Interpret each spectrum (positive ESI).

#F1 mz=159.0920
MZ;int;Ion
159.0920;100.0;precursor
146.9956;1.1;
145.0565;1.1;
143.0682;1.1;
143.0500;1.6;
142.0641;8.8;C10H8N+ loss of NH3
142.0453;1.3;
141.9556;1.4;
140.9581;1.2;
140.0507;1.1;
137.9612;1.2;
133.0015;1.2;
132.0805;37.0;C9H10N+ loss of HCN
131.9738;1.1;
131.0719;1.7;
130.0654;12.9;C9H8N+ loss of CH3N
128.9487;1.9;
126.9695;1.3;
119.0690;1.3;
118.0685;1.0;
117.0589;5.0;
117.0124;1.1;
115.0538;4.2;C9H7+ loss of CH4N2
114.0803;1.1;
112.1121;3.4;
105.0378;1.5;
97.9686;1.2;
95.0888;2.7;
Call: Likely formula C10H10N2 ([M+H]+, ion C10H11N2+). This scan alone may not settle the call. Observed at 133 s.
Ranked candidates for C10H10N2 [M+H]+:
  1,2,3,4-tetrahydropyrrolo[2,3-b]indole, c1ccc2c3c([nH]c2c1)NCC3 (0.34)
  3-(aziridin-2-yl)-1H-indole, c1ccc2c(C3CN3)c[nH]c2c1 (0.05)
  2-(1H-indol-3-yl)ethanimine, N=CCc1c[nH]c2ccccc12 (0.03)
  something else (0.58)

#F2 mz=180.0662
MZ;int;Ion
180.0648;10.1;precursor
124.0492;8.2;
106.0377;3.3;
105.0337;100.0;C7H5O+ loss of C2H5NO2
Call: Composition C9H10NO3+; not identified further. This scan alone may not settle the call. Observed at 145 s.

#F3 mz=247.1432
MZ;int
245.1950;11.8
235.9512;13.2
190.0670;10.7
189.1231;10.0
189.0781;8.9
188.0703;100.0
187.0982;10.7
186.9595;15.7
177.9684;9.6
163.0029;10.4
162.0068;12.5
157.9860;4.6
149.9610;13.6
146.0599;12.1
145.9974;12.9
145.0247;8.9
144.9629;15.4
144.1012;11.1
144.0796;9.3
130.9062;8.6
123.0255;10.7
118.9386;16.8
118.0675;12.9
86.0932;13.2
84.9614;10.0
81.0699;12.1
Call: Composition C14H19N2O2+; not identified further. This scan alone may not settle the call. Observed at 115 s.

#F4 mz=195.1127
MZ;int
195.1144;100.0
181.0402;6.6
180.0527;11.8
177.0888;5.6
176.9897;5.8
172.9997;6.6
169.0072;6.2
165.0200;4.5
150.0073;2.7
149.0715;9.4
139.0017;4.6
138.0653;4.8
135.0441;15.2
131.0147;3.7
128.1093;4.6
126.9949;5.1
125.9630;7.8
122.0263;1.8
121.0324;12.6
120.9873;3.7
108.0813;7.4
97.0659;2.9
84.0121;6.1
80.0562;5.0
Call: Neutral losses: C2H6O to 149.0715. Small ions: 108.0813 C7H10N+. Observed at 140 s.

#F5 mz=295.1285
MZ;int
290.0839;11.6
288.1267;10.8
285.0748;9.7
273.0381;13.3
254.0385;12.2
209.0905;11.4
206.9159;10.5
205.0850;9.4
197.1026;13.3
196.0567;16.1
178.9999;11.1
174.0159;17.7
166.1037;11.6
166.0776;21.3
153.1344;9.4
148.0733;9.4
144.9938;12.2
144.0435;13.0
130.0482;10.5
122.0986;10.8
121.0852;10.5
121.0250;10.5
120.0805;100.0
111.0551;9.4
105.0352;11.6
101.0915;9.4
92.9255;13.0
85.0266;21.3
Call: Tentative composition C14H19N2O5+. This scan alone may not settle the call. Some main peaks are unassigned, so the spectrum may be mixed. Observed at 148 s.

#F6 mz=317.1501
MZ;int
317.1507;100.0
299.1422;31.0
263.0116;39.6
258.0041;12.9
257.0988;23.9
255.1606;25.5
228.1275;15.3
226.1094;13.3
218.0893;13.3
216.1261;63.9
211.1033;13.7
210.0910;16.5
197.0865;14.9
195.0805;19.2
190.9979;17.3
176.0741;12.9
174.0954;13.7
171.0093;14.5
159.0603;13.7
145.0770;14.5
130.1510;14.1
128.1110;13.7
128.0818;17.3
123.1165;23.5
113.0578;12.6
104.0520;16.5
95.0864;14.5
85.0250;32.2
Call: Tentative composition C17H21N2O4+. Observed at 150 s.

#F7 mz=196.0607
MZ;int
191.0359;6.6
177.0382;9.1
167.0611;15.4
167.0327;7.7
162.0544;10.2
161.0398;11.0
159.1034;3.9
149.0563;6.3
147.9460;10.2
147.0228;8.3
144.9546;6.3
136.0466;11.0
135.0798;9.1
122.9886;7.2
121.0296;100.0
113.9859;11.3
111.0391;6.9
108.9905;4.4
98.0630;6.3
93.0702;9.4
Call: Tentative composition C9H10NO4+. Observed at 142 s.

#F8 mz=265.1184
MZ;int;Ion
265.1223;8.1;
249.0822;2.4;
248.0966;6.1;
247.1097;8.8;
242.0277;2.2;
236.0274;5.2;
224.0286;2.2;
210.0468;3.3;
148.0580;6.0;
147.0774;22.2;
136.0773;11.5;
131.0560;5.3;
130.0503;100.0;C5H8NO3+
129.0677;10.4;
120.0812;4.2;C8H10N+
105.0334;2.1;
101.0699;10.8;C4H9N2O+
91.0542;8.2;C7H7+
85.0487;2.1;
85.0282;2.6;
84.0447;11.9;C4H6NO+
83.0598;3.6;
Call: [M+H]+ of C13H16N2O4; best candidate, uncertain: Phenylacetylglutamine, NC(=O)CCC(NC(=O)Cc1ccccc1)C(=O)O. Likely class: Carboxylic acids and derivatives. This scan alone may not settle the call. Observed at 147 s.
Ranked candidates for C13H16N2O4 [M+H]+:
  Phenylacetylglutamine, NC(=O)CCC(NC(=O)Cc1ccccc1)C(=O)O (0.52)
  something else (0.48)

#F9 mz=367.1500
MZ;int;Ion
367.1549;32.4;
350.1455;17.0;
349.1396;100.0;C17H21N2O6+ loss of H2O
332.1169;19.7;
300.9829;9.8;
287.1376;10.1;
283.1070;9.4;C16H15N2O3+ loss of CH8O4
276.1345;11.0;C16H20O4+•
270.1104;11.0;C13H18O6+•
258.1121;18.7;C15H16NO3+
229.0974;52.7;C13H13N2O2+
219.0777;12.2;
218.0672;13.9;
205.1011;10.6;C16H13+
202.0645;17.5;C15H8N+
189.0743;9.8;
188.0703;47.5;C11H10NO2+
184.9534;11.7;
183.0904;13.7;
170.0929;12.2;
170.0610;13.4;
156.0840;9.8;
154.0515;9.4;
153.9538;10.8;
146.0582;21.3;
144.0788;15.3;
130.0640;24.7;
118.0640;9.4;
Call: Tentatively 1-beta-D-Glucopyranosyl-L-tryptophan, NC(Cc1cn(C2OC(CO)C(O)C(O)C2O)c2ccccc12)C(=O)O or a related isomer (C17H22N2O7, [M+H]+). Observed at 125 s.
Ranked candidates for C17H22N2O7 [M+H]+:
  1-beta-D-Glucopyranosyl-L-tryptophan, NC(Cc1cn(C2OC(CO)C(O)C(O)C2O)c2ccccc12)C(=O)O (0.50)
  O=C(O)C(Cc1c[nH]c2ccccc12)NCC(=O)C(O)C(O)C(O)CO (0.07)
  something else (0.43)

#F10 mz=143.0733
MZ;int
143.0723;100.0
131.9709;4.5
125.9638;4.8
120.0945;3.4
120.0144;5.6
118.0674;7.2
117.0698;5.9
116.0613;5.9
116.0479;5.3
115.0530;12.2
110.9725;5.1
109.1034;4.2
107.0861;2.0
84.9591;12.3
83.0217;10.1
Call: Neutral losses: HCN to 116.0613. Observed at 136 s.

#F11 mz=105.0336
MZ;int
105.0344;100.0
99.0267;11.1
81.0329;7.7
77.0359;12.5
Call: Composition C7H5O+; not identified further. This scan alone may not settle the call. Observed at 138 s.

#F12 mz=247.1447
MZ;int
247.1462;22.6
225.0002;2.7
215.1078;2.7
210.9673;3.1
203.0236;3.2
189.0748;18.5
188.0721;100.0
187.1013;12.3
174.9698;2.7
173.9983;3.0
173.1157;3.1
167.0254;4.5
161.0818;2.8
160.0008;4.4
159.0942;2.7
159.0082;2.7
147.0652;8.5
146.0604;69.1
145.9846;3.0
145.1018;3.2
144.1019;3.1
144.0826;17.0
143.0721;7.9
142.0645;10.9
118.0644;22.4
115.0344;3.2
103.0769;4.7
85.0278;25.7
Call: Composition C14H19N2O2+; not identified further. Observed at 145 s.

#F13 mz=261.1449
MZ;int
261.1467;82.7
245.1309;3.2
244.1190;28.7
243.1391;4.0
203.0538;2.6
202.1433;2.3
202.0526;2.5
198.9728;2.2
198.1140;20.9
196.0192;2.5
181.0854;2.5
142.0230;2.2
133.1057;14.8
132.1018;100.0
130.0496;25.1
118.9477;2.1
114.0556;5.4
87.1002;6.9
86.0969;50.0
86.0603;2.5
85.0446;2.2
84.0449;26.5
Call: Neutral losses: NH3 to 244.1190, C5H7NO3 to 132.1018. Formula candidates: C11H21N2O5+ (score 0.89, explains 50%). If right, neutral C11H20N2O5, [M+H]+. If C11H21N2O5+: peaks explained: 132.1018 C6H14NO2+, 130.0496 C5H8NO3+, 114.0556 C5H8NO2+, 86.0969 C5H12N+, 84.0449 C4H6NO+. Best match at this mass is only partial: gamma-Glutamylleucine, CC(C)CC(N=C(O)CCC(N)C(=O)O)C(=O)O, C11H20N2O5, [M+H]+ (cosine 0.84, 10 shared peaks). Observed at 143 s.

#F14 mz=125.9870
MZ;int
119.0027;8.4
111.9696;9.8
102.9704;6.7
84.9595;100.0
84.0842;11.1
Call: Likely inorganic or metal-containing ion. Observed at 150 s.

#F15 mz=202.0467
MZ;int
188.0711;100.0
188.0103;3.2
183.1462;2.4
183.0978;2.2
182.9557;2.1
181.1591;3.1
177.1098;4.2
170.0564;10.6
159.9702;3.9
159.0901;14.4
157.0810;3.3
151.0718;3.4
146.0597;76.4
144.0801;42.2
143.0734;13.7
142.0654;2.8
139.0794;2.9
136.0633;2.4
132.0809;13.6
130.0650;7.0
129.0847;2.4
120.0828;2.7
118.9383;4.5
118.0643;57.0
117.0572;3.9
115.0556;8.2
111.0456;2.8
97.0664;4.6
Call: Small ions: 130.0650 C9H8N+. Observed at 129 s.

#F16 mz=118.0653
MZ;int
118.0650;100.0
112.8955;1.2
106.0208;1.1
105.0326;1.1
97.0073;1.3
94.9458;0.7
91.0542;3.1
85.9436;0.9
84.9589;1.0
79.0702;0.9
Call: Composition C8H8N+; not identified further. Observed at 133 s.

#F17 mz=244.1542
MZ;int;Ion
244.1550;76.4;precursor
228.9120;5.3;
215.1476;5.7;
202.0453;7.9;
199.0887;10.2;
193.1391;14.3;
188.0705;77.1;
187.1006;6.3;
185.0824;20.3;
178.9556;7.2;
172.0549;6.0;
170.0597;15.2;
159.0062;6.6;
146.9644;6.7;
146.0601;100.0;C9H8NO+ loss of C3H14O3
144.0809;14.8;C10H10N+
143.9581;5.3;
143.0756;11.0;
141.9571;13.2;
124.1205;5.1;
118.0645;38.8;C8H8N+
117.0559;8.6;
105.0364;6.9;
103.0950;7.8;
86.0990;16.0;
86.0255;5.9;
85.0283;62.4;C4H5O2+
83.0462;7.2;
Call: Composition C12H22NO4+; not identified further. Likely class: Fatty Acyls. This scan alone may not settle the call. Observed at 148 s.

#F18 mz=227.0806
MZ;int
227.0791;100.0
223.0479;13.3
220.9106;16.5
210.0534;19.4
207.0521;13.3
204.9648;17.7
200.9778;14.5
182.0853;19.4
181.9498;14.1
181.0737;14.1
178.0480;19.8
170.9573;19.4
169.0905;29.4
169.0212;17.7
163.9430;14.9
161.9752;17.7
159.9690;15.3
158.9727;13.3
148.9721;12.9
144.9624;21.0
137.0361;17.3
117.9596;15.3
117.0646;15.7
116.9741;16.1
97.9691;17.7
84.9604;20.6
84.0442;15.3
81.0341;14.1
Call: Neutral losses: NH3 to 210.0534. Small ions: 84.0442 C4H6NO+. Possible markers: 84.0442 (glutamate or glutamine fragment). Observed at 126 s.

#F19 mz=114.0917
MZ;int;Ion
114.0915;100.0;precursor
97.0639;5.8;C6H9O+ loss of NH3
96.0786;3.2;
90.9464;1.7;
79.0551;4.7;C6H7+ loss of H2O + NH3
Call: Composition C6H12NO+; not identified further. This scan alone may not settle the call. Observed at 125 s.

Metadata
Organism: Homo sapiens
Acquired on: maXis 4G
Preparation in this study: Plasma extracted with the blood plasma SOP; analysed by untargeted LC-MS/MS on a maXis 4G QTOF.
Clinical group: healthy
Material: blood plasma
Data set: Nobel twin study blood plasma
Keywords: blood, serum, twins, NAFLD, Cirrhosis
Repository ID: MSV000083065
